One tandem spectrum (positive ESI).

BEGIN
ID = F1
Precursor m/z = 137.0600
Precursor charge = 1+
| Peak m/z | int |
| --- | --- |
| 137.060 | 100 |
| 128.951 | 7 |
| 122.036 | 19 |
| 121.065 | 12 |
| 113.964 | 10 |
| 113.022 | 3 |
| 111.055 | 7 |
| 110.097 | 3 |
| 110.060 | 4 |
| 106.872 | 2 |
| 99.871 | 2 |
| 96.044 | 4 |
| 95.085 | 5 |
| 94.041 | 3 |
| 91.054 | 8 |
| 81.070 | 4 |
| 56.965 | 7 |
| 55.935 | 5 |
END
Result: Ion formula probably C8H9O2+. tR 3.4 min.

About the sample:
Species: Homo sapiens
Mass spectrometer: Q Exactive
Study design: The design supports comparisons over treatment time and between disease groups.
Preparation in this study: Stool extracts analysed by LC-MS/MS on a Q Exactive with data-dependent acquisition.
Material: feces
Clinical group: ulcerative colitis
Time: week 2
Title: Untargeted Metabolomics Samples UCSD
